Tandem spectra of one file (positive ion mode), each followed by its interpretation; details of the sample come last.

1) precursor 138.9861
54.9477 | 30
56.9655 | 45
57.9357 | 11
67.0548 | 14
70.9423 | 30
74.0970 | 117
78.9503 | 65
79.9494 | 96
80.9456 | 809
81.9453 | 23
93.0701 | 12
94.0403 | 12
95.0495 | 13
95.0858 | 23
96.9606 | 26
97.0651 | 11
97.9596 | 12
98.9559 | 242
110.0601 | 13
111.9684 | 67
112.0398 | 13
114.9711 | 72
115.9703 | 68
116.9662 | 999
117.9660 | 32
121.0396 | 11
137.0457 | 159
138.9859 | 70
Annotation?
Likely inorganic or metal-containing ion. Observed at 64 s.

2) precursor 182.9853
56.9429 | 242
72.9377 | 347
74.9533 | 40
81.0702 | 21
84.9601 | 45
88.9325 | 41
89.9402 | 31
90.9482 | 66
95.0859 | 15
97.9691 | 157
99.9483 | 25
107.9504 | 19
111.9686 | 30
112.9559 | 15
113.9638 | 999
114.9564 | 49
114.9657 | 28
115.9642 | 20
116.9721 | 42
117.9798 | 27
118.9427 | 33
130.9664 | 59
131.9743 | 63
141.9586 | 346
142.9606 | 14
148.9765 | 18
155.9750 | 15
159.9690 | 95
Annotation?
Likely inorganic or metal-containing ion. Observed at 60 s.

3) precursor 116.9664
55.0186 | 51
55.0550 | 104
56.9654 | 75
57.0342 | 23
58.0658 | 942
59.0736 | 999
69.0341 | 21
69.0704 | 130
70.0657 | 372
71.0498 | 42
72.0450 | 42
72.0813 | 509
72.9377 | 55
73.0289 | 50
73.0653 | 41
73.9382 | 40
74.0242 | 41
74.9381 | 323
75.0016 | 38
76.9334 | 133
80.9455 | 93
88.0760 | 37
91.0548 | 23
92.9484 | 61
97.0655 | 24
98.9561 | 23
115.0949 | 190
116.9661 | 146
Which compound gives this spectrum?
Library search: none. No formula scored well. Observed at 57 s.

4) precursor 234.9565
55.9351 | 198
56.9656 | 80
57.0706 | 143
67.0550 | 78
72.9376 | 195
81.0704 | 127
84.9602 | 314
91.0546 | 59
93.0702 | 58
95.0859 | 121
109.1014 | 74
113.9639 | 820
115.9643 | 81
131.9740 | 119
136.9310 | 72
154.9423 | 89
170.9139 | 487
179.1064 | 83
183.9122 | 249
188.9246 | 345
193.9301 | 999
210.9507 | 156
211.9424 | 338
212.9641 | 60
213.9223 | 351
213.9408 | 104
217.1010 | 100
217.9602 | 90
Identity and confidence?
Likely inorganic or metal-containing ion. Observed at 57 s.

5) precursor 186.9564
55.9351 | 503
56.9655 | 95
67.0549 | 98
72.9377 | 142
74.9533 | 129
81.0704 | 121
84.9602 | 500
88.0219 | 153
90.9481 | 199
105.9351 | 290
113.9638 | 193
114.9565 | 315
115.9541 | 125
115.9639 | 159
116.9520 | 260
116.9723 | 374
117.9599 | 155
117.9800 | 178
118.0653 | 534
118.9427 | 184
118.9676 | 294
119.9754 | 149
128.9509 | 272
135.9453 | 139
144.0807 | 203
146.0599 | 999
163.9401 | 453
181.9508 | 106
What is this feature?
Likely inorganic or metal-containing ion. Observed at 64 s.

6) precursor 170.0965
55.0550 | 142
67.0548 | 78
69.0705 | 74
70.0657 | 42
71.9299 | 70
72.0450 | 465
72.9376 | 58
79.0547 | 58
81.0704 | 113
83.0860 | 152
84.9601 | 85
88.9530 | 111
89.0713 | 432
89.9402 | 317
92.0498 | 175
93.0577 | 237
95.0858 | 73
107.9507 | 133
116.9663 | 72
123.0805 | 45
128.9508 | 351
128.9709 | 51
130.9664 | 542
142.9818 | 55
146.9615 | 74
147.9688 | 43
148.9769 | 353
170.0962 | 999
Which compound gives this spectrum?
Ion formula probably C12H12N+. Some main peaks are unassigned, so the spectrum may be mixed. Observed at 58 s.

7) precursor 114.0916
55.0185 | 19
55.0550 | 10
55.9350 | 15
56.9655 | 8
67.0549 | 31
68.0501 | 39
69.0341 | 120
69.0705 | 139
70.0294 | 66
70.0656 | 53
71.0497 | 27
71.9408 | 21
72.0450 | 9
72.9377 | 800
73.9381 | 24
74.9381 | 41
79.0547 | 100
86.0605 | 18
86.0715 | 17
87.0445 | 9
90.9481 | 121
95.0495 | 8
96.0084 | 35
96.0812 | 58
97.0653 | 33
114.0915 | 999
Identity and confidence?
Ion formula probably C6H12NO+. Observed at 56 s.

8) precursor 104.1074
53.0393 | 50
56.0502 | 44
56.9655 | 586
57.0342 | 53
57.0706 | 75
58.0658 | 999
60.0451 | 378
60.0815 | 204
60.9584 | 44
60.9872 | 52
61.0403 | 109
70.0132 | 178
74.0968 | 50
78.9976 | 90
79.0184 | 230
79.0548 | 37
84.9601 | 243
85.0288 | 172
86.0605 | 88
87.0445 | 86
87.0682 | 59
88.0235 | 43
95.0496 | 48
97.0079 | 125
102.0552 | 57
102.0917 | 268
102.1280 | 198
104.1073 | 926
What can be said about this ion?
Ion formula probably C5H14NO+. Observed at 58 s.

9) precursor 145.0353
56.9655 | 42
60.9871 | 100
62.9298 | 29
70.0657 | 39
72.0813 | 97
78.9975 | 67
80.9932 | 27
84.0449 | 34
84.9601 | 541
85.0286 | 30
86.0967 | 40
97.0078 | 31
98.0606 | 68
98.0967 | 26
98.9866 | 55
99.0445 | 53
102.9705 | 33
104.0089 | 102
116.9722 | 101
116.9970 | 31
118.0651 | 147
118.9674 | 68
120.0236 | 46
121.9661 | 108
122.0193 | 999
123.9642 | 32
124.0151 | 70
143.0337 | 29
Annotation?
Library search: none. No formula scored well. Observed at 62 s.

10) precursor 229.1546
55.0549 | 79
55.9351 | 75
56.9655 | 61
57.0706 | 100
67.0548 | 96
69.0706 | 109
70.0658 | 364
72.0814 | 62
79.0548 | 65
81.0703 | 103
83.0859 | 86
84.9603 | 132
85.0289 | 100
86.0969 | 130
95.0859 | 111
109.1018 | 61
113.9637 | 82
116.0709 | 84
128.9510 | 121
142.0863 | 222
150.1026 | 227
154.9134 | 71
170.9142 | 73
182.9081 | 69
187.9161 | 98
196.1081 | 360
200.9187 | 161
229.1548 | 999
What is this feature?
The ion is C11H21N2O3+. This scan alone may not settle the call. Observed at 59 s.

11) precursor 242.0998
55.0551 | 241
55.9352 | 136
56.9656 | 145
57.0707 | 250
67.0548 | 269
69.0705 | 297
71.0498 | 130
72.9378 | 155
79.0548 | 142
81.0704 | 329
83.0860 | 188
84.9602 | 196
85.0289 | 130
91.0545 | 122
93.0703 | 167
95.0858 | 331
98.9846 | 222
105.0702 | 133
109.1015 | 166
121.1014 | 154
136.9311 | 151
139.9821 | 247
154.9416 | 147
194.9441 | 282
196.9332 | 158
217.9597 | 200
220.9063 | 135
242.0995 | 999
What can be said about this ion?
Likely pantothenic acid, CC(C)(CO)C(O)C(=O)NCCC(=O)O (C9H17NO5, [M+Na]+). Another ion of the same compound would help confirm this. Observed at 59 s.
Peak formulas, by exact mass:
242.0995 C9H17NNaO5+ precursor
121.1014 C9H13+
109.1015 C8H13+
105.0702 C8H9+
95.0858 C7H11+
93.0703 C7H9+
91.0545 C7H7+
85.0289 C4H5O2+
83.0860 C6H11+
81.0704 C6H9+
79.0548 C6H7+
71.0498 C4H7O+
69.0705 C5H9+
67.0548 C5H7+
57.0707 C4H9+
55.0551 C4H7+

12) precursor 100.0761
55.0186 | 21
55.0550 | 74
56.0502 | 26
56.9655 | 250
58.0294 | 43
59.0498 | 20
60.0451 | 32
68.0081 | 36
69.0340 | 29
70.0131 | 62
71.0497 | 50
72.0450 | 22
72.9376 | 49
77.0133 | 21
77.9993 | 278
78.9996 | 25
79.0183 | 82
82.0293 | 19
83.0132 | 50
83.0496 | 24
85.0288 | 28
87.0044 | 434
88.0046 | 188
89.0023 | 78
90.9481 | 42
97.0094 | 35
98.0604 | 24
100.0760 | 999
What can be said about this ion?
The ion is C5H10NO+. Observed at 62 s.

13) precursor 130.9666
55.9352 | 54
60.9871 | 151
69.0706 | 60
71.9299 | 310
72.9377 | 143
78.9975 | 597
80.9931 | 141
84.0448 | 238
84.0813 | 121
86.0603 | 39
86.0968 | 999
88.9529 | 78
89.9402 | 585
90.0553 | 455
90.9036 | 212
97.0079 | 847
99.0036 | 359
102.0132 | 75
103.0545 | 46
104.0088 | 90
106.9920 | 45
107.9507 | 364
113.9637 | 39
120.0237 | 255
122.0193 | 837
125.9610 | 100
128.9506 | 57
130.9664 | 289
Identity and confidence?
Probably not a sample metabolite as such: iron adduct ion, FeC2H5NO2+. This scan alone may not settle the call. Observed at 61 s.

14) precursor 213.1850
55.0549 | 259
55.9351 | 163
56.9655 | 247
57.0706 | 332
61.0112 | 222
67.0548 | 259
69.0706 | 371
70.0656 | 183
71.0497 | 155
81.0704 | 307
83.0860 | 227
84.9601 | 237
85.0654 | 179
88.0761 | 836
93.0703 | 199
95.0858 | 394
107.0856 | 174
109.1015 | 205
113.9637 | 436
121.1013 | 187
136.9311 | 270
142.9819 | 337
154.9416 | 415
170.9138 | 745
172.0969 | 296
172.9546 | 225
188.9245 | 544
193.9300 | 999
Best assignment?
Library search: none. No formula scored well. Fragments with one fitting formula: 109.1015 C8H13+, 95.0858 C7H11+, 85.0654 C5H9O+, 83.0860 C6H11+, 81.0704 C6H9+, 71.0497 C4H7O+, 69.0706 C5H9+, 67.0548 C5H7+, 57.0706 C4H9+, 55.0549 C4H7+. Observed at 62 s.

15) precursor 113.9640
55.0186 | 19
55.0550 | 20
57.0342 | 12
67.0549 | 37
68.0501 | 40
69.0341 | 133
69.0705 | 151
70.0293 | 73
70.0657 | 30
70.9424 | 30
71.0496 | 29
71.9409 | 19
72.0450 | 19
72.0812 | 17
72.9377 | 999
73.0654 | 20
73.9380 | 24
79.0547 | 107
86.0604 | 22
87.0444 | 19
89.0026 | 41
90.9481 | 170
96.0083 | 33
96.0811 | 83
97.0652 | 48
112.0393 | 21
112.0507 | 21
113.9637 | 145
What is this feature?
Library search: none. No formula scored well. Observed at 63 s.

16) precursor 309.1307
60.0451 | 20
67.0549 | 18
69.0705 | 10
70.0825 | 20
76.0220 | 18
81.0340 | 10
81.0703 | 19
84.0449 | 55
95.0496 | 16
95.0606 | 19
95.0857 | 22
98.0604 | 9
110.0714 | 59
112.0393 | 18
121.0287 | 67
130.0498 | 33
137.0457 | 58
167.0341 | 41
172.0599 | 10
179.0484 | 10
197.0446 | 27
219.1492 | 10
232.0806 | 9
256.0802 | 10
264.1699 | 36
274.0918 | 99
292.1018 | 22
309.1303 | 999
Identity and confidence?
Ion formula probably C14H22NaO6+. Another ion of the same compound would help confirm this. Observed at 61 s.

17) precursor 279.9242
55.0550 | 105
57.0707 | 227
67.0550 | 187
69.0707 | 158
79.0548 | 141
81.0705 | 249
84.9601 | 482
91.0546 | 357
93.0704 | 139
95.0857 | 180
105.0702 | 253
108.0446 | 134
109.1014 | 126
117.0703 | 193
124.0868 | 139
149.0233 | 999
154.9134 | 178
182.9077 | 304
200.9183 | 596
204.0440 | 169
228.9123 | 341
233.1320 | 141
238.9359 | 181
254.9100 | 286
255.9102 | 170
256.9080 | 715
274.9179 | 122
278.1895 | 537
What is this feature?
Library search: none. No formula scored well. Fragments with one fitting formula: 79.0548 C6H7+, 69.0707 C5H9+, 67.0550 C5H7+, 57.0707 C4H9+, 55.0550 C4H7+. Observed at 58 s.

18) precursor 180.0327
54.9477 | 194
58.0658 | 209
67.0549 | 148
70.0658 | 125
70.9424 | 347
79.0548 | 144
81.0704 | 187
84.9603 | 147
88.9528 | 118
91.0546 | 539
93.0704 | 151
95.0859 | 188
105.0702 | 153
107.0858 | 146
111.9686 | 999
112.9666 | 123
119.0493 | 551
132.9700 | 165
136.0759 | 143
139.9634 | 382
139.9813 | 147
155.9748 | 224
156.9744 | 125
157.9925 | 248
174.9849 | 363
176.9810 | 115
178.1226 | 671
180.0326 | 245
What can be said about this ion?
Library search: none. No formula scored well. Fragments with one fitting formula: 105.0702 C8H9+, 91.0546 C7H7+, 70.0658 C4H8N+, 58.0658 C3H8N+. Often a marker: 91.0546 (benzyl or tropylium); isomers are possible. Observed at 59 s.

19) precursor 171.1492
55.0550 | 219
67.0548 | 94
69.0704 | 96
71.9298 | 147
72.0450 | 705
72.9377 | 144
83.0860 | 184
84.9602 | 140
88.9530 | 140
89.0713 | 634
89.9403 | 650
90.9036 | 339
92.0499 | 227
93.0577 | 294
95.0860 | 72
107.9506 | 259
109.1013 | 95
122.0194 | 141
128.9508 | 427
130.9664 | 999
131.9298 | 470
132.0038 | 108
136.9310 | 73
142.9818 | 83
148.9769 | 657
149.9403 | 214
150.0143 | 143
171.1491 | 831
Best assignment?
Ion formula probably C9H19N2O+. This scan alone may not settle the call. Some main peaks are unassigned, so the spectrum may be mixed. Observed at 61 s.

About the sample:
Acquired on: Q Exactive
Method: C8 column, positive mode, Q Exactive
Run type: pooled QC
Study: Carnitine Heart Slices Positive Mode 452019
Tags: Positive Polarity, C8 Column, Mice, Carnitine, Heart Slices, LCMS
